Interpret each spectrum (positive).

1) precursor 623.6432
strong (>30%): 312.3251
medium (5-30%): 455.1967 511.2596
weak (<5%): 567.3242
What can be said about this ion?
Tentative composition C40H83N2O2+. A better scan would help confirm this. Eluted at 883 s.
Assigned peaks: m/z 312.3251 C20H42NO+

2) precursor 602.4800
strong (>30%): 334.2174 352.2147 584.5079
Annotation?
Tentative composition C34H68NO5S+. A better scan would help confirm this. Eluted at 884 s.
Assigned peaks: m/z 352.2147 C16H34NO5S+
Ranked candidates for C34H69NO6S [M+H-H2O]+: 0.14 Sulfobacin A, CC(C)CCCCCCCCCCCC(O)CC(=O)NC(CS(=O)(=O)O)C(O)CCCCCCCCCCCC(C)C | 0.86 not listed

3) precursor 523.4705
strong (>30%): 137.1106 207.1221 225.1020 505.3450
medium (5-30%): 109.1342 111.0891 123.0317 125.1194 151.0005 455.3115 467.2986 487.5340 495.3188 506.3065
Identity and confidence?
The ion is C33H63O4+. A better scan would help confirm this. Eluted at 886 s.

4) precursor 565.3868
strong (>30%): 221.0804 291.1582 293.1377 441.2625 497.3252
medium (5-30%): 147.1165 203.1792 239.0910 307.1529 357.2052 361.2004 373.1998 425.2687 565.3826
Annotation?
Likely formula C36H52O5 ([M+H]+, ion C36H53O5+). Eluted at 886 s.
Assigned peaks: m/z 147.1165 C11H15+ | m/z 203.1792 C15H23+ | m/z 221.0804 C12H13O4+ | m/z 239.0910 C12H15O5+ | m/z 291.1582 C17H23O4+ | m/z 293.1377 C16H21O5+ | m/z 307.1529 C17H23O5+ | m/z 357.2052 C22H29O4+ | m/z 361.2004 C21H29O5+ | m/z 373.1998 C22H29O5+ | m/z 425.2687 C27H37O4+ | m/z 441.2625 C27H37O5+ | m/z 497.3252 C31H45O5+ | m/z 565.3826 precursor
Ranked candidates for C36H52O5 [M+H]+: 0.14 CCC(C)C(=O)C12C(=O)C3=C(OC(C)(C)C4OC34)C(CC=C(C)C)(CC(CC=C(C)C)C1(C)CCC=C(C)C)C2=O (in silico) | 0.86 not listed

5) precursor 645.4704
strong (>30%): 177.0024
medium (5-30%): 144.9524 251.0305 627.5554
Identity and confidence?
Tentative composition C39H65O7+. A better scan would help confirm this. Eluted at 893 s.
Assigned peaks: m/z 177.0024 C5H5O7+
Ranked candidates: 0.22 COc1cc(C=CC(=O)OCCCCCCCCCCCCCCCCCCCCCCCCCC(=O)OCC(O)CO)ccc1O as [M+H-H2O]+ | 0.09 COc1cc(C=CC(=O)OCC2COC(=O)CCCCCCCCCCCCCCCCCCCCCCCCCO2)ccc1O as [M+H]+ (in silico) | 0.69 not listed

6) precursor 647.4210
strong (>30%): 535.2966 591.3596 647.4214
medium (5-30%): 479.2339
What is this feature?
Ranked ion formulas (unconfirmed): C41H60O4P+ 0.27. Precursor loses C4H8 to 591.3596. Eluted at 907 s.

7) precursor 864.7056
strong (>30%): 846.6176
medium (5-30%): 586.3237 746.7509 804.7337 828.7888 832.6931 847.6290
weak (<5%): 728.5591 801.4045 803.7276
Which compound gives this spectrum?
Tentative composition C55H94NO6+. Some main peaks are unassigned, so the spectrum may be mixed. Eluted at 909 s.

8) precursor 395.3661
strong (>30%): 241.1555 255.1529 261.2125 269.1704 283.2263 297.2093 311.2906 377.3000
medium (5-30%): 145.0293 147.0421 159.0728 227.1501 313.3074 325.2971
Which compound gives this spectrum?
Tentative composition C29H47+. A better scan would help confirm this. Some main peaks are unassigned, so the spectrum may be mixed. Eluted at 911 s.

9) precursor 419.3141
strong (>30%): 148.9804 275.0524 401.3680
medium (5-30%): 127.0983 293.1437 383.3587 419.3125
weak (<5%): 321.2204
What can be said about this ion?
Tentative composition C26H43O4+. A better scan would help confirm this. Some main peaks are unassigned, so the spectrum may be mixed. Eluted at 913 s.

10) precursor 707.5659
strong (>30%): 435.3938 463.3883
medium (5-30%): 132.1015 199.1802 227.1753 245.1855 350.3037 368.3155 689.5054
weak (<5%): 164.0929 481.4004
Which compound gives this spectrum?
Ranked ion formulas (unconfirmed): C40H75N4O6+ 0.12. By mass alone: 132.1015 C6H14NO2+. Eluted at 913 s.

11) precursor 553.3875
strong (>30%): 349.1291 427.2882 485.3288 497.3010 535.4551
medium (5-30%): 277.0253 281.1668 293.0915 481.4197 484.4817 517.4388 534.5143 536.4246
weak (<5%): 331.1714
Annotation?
Tentative composition C35H53O5+. A better scan would help confirm this. Some main peaks are unassigned, so the spectrum may be mixed. Eluted at 916 s.

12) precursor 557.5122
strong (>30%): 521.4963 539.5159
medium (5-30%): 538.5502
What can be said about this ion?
Tentative composition C34H69O5+. A better scan would help confirm this. Eluted at 918 s.

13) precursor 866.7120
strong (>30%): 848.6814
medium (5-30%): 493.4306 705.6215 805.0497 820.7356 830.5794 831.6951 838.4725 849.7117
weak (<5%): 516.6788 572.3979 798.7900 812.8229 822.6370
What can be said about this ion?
Tentative composition C55H94NO6+. The selected precursor is its M+2 isotope peak. Eluted at 923 s.

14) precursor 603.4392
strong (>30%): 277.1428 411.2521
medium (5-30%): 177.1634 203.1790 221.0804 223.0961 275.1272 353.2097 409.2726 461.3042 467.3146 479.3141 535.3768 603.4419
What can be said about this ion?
Tentative composition C40H59O4+. Eluted at 925 s.
Assigned peaks: m/z 177.1634 C13H21+ | m/z 203.1790 C15H23+ | m/z 221.0804 C12H13O4+ | m/z 223.0961 C12H15O4+ | m/z 275.1272 C16H19O4+ | m/z 277.1428 C16H21O4+ | m/z 353.2097 C23H29O3+ | m/z 409.2726 C27H37O3+ | m/z 411.2521 C26H35O4+ | m/z 461.3042 C31H41O3+ | m/z 467.3146 C30H43O4+ | m/z 479.3141 C31H43O4+ | m/z 535.3768 C35H51O4+ | m/z 603.4419 precursor

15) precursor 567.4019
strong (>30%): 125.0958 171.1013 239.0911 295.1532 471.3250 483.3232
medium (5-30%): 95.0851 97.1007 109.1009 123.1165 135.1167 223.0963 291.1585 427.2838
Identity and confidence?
Ranked ion formulas (unconfirmed): C36H55O5+ 0.71. If C36H55O5+: assigned ions: 483.3232 C34H43O2+, 471.3250 C33H43O2+, 427.2838 C27H39O4+, 295.1532 C16H23O5+, 291.1585 C17H23O4+, 239.0911 C12H15O5+, 223.0963 C12H15O4+, 171.1013 C9H15O3+, 135.1167 C10H15+, 125.0958 C8H13O+, 123.1165 C9H15+, 109.1009 C8H13+, 97.1007 C7H13+, 95.0851 C7H11+. Eluted at 925 s.

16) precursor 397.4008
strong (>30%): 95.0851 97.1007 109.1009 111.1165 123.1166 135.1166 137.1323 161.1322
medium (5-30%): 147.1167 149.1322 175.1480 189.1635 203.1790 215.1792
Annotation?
Likely formula C26H52O2 ([M+H]+, ion C26H53O2+). Class: Fatty Acyls. Eluted at 937 s.
Assigned peaks: m/z 95.0851 C7H11+ | m/z 97.1007 C7H13+ | m/z 109.1009 C8H13+ | m/z 111.1165 C8H15+ | m/z 123.1166 C9H15+ | m/z 135.1166 C10H15+ | m/z 137.1323 C10H17+ | m/z 149.1322 C11H17+

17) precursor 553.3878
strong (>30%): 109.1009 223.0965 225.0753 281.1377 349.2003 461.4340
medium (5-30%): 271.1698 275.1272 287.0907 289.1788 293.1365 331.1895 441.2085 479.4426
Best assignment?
By mass alone: 109.1009 C8H13+. Eluted at 937 s.

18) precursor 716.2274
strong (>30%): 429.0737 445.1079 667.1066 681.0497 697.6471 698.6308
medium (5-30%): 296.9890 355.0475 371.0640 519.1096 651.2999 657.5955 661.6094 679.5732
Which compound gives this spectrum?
Likely siloxane background ion. A better scan would help confirm this. Eluted at 941 s.

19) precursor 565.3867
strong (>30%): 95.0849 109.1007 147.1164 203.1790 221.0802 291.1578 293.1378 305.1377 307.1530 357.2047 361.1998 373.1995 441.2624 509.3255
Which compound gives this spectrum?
Likely formula C36H52O5 ([M+H]+, ion C36H53O5+). Class: Prenol lipids. Eluted at 943 s.
Assigned peaks: m/z 95.0849 C7H11+ | m/z 109.1007 C8H13+ | m/z 147.1164 C11H15+ | m/z 203.1790 C15H23+ | m/z 221.0802 C12H13O4+ | m/z 291.1578 C17H23O4+ | m/z 293.1378 C16H21O5+ | m/z 305.1377 C17H21O5+ | m/z 307.1530 C17H23O5+ | m/z 357.2047 C22H29O4+ | m/z 361.1998 C21H29O5+ | m/z 373.1995 C22H29O5+ | m/z 441.2624 C27H37O5+ | m/z 509.3255 C32H45O5+
Ranked candidates for C36H52O5 [M+H]+: 0.11 CCC(C)C(=O)C12C(=O)C3=C(OC(C)(C)C4OC34)C(CC=C(C)C)(CC(CC=C(C)C)C1(C)CCC=C(C)C)C2=O (in silico) | 0.03 C=C(C)C=CCC1(C)C(CC=C(C)C)CC2(CC=C(C)C)C(=O)C3=C(OC(C(C)(C)O)C3)C1(C(=O)C(C)CC)C2=O (in silico) | 0.86 not listed

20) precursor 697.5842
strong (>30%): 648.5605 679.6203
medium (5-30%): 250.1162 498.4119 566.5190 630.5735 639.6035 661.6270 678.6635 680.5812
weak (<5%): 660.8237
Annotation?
Likely inorganic or metal-containing ion. Eluted at 943 s.

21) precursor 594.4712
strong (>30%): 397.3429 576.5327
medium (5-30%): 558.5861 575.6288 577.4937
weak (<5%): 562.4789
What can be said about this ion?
Tentative composition C35H64NO6+. Eluted at 945 s.

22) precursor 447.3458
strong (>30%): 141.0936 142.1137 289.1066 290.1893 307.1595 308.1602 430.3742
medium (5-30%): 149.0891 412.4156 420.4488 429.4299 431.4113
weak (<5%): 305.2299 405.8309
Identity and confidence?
The ion is C28H47O4+. A better scan would help confirm this. Some main peaks are unassigned, so the spectrum may be mixed. Eluted at 948 s.

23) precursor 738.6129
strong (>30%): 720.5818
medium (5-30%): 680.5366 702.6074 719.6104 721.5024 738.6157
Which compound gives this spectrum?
Ranked ion formulas (unconfirmed): C44H85NO5P+ 0.11. Eluted at 949 s.

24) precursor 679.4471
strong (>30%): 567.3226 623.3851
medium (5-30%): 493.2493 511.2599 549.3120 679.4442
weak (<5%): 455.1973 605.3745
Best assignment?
Ranked ion formulas (unconfirmed): C42H64O5P+ 0.32; C32H63N4O11+ 0.11. Precursor loses C4H8 to 623.3851. Eluted at 952 s.

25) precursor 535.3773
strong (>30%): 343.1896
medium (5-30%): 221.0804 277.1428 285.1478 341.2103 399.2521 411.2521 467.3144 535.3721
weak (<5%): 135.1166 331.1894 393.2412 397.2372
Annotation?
Tentative composition C35H51O4+. Class: Prenol lipids. Eluted at 958 s.
Assigned peaks: m/z 135.1166 C10H15+ | m/z 221.0804 C12H13O4+ | m/z 277.1428 C16H21O4+ | m/z 285.1478 C18H21O3+ | m/z 331.1894 C20H27O4+ | m/z 341.2103 C22H29O3+ | m/z 343.1896 C21H27O4+ | m/z 393.2412 C26H33O3+ | m/z 397.2372 C25H33O4+ | m/z 399.2521 C25H35O4+ | m/z 411.2521 C26H35O4+ | m/z 467.3144 C30H43O4+ | m/z 535.3721 precursor

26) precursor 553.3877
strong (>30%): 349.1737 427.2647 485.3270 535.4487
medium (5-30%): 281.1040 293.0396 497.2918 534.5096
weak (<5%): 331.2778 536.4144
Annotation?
Tentative composition C35H53O5+. A better scan would help confirm this. Some main peaks are unassigned, so the spectrum may be mixed. Eluted at 962 s.

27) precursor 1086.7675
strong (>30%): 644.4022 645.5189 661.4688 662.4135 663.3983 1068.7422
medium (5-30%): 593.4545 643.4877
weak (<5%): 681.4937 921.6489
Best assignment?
Tentative composition C70H104NO8+. Another ion of the same compound would help confirm this. Eluted at 963 s.
Assigned peaks: m/z 643.4877 C47H63O+ | m/z 661.4688 C42H63NO5+• | m/z 662.4135 C41H58O7+• | m/z 1068.7422 C70H100O8+•

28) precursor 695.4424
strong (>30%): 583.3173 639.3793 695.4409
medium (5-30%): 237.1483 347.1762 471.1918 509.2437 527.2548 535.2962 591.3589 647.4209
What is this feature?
Ranked ion formulas (unconfirmed): C42H64O6P+ 0.17. Precursor loses C4H8 to 639.3793. Eluted at 968 s.

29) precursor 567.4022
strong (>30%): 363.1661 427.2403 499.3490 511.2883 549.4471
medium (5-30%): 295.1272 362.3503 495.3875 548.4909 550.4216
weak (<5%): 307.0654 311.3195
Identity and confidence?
Tentative composition C36H55O5+. A better scan would help confirm this. Some main peaks are unassigned, so the spectrum may be mixed. Eluted at 970 s.

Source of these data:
Source given for the study: soil microbial community
Instrument: LTQ Orbitrap Velos Pro
Material: arid grassland soil
Method: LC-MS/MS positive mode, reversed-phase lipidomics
Time: 180 min after wet-up
Treatment: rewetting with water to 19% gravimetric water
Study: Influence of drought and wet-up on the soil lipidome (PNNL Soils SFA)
